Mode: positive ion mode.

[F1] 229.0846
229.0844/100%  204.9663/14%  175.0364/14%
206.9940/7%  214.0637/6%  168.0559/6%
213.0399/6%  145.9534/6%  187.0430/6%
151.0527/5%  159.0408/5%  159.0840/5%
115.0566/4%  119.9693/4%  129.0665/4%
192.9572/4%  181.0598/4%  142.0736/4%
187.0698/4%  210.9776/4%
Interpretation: The ion is C14H13O3+. This scan alone may not settle the call. It comes off at 558 s.

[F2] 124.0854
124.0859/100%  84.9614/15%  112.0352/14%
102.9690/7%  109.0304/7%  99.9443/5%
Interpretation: Likely inorganic or metal-containing ion. This scan alone may not settle the call. Estimated probability 0.69. It comes off at 570 s.

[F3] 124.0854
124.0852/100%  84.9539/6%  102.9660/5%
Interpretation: Likely inorganic or metal-containing ion. This scan alone may not settle the call. Estimated probability 0.75. It comes off at 572 s.

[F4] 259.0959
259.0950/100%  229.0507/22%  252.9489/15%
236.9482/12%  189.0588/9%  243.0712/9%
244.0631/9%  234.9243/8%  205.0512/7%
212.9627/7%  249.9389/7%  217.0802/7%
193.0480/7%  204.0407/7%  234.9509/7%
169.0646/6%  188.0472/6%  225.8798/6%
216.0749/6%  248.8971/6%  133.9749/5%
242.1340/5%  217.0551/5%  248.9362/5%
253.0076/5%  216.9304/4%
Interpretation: Ion formula probably C15H15O4+. It comes off at 576 s.

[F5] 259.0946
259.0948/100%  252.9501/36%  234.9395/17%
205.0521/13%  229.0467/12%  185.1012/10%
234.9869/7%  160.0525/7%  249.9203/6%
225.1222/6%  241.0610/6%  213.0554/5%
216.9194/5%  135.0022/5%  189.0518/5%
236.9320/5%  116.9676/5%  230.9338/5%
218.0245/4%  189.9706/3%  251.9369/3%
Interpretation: The ion is C15H15O4+. This scan alone may not settle the call. It comes off at 577 s.

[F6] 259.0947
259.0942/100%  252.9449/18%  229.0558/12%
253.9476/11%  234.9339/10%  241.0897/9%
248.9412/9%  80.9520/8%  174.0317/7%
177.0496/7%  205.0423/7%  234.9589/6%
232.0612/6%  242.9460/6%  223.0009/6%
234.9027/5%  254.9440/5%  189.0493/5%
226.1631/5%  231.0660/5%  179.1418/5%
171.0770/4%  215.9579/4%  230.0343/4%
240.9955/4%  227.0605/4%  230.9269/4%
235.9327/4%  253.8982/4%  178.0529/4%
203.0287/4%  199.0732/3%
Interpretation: The ion is C15H15O4+. This scan alone may not settle the call. It comes off at 578 s.

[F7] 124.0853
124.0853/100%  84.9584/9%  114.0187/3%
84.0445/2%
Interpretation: Likely inorganic or metal-containing ion. This scan alone may not settle the call. Estimated probability 0.71. It comes off at 601 s.

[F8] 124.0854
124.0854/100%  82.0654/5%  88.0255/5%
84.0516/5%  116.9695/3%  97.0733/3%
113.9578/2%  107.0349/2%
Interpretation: Likely inorganic or metal-containing ion. This scan alone may not settle the call. Estimated probability 0.59. It comes off at 604 s.

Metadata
Organism or sample type: Citrus sinensis
Mass spectrometer: maXis 4G
Preparation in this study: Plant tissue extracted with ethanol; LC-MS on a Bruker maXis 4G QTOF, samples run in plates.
Genotype: rootstock: Cleopatra Mandarin
Strain: Temple
Hlb disease rating: 4
Material: Roots
Project: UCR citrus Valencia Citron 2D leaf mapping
